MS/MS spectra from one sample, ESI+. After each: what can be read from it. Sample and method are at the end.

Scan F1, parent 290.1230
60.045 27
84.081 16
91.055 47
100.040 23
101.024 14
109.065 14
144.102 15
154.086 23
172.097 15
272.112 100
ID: C12H20NO7+; most likely C12H19NO7 as [M+H]+. No structure assigned. Confidence 0.97. Eluted at 0.5 min.
Peak assignments: m/z 60.045 C2H6NO+; m/z 84.081 C5H10N+; m/z 91.055 C7H7+; m/z 100.040 C4H6NO2+; m/z 101.024 C4H5O3+; m/z 109.065 C7H9O+; m/z 144.102 C7H14NO2+; m/z 154.086 C8H12NO2+; m/z 172.097 C8H14NO3+

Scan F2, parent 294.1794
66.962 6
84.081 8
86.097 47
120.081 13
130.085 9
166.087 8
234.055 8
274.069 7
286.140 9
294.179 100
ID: Best ion formula, uncertain: C13H25N3NaO3+. Another ion of the same compound would help confirm this. Confidence 0.67. Eluted at 1.0 min.
Peak assignments: m/z 84.081 C5H10N+; m/z 86.097 C5H12N+; m/z 120.081 C8H10N+; m/z 130.085 C6H12NO2+; m/z 166.087 C9H12NO2+; m/z 294.179 precursor

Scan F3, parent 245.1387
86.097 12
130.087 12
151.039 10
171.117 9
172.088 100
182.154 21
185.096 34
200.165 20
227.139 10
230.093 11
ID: Small ions: 86.097 C5H12N+. No formula scored well. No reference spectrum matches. Eluted at 2.8 min.

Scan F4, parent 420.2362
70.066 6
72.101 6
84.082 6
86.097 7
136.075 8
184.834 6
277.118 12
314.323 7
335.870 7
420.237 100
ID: Best ion formula, uncertain: C21H35NNaO6+. Another ion of the same compound would help confirm this. Eluted at 3.0 min.

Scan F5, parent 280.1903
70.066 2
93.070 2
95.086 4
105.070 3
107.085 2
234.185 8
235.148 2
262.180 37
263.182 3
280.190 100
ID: C16H26NO3+; most likely C16H25NO3 as [M+H]+. No structure assigned. Confidence 0.82. Eluted at 3.5 min.
Candidates for C16H25NO3 [M+H]+, with the chance of each: 0.15 CC1CC2(O)C(O)C(=O)C3CCCN4CCCC2C34C1; 0.13 CC1CC(=O)C23CCCN4CCCC2(O)C4(O)CC3C1; 0.10 CC1CC2CC34C(O)CCCN3CCCC2(O)C(=O)C14; 0.09 CC(C)C1C2C(=O)OC1C1(O)N(C)CC3CCC2C31C; 0.07 CC12CC34C5CCCN3CCCC4(O)C1CC5OC2O; 0.46 none of these
Peak assignments: m/z 70.066 C4H8N+; m/z 93.070 C7H9+; m/z 95.086 C7H11+; m/z 105.070 C8H9+; m/z 107.085 C8H11+; m/z 262.180 C16H24NO2+ loss of H2O; m/z 280.190 precursor

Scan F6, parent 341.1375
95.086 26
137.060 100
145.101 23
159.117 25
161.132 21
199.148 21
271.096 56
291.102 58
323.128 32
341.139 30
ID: Likely pinoresinol, COc1cc(C2OCC3C(c4ccc(O)c(OC)c4)OCC23)ccc1O or a close isomer (C20H22O6, [M+H-H2O]+). This scan alone may not settle the call. Confidence 0.74. Eluted at 3.9 min.
Candidates for C20H22O6 [M+H-H2O]+, with the chance of each: 0.43 pinoresinol, COc1cc(C2OCC3C(c4ccc(O)c(OC)c4)OCC23)ccc1O; 0.04 COc1cc(C2c3cc(O)c(OC)cc3CC3C(O)OCC23)ccc1O; 0.53 none of these
Peak assignments: m/z 95.086 C7H11+; m/z 137.060 C8H9O2+; m/z 145.101 C11H13+; m/z 159.117 C12H15+; m/z 161.132 C12H17+; m/z 271.096 C16H15O4+ loss of C4H6O; m/z 291.102 C19H15O3+ loss of CH6O2; m/z 323.128 C20H19O4+ loss of H2O; m/z 341.139 precursor

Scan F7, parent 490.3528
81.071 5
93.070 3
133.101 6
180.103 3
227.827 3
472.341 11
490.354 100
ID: Composition C29H48NO5+; not identified further. Confidence 0.92. Eluted at 4.1 min.
Peak assignments: m/z 81.071 C6H9+; m/z 93.070 C7H9+; m/z 133.101 C10H13+; m/z 180.103 C10H14NO2+; m/z 490.354 precursor

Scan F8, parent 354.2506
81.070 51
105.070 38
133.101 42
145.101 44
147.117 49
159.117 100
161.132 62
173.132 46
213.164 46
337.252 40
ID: Best ion formula, uncertain: C24H33O2+. What was isolated is the M+1 isotope of that ion. Confidence 0.61. Eluted at 4.5 min.

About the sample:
Organism or sample type: Rattus norvegicus
Instrument: Q Exactive
Run details: time: time point 2; treatment: prebiotic diet (GOS and polydextrose); material: feces; strain: Sprague Dawley; method: C18 reverse phase, positive mode, Q Exactive; extract: methanol-water methanol-water (1:1); latitude and longitude as deposited: 42.06 N, 87.67 W
Study: ONR Primary - Stool and Plasma
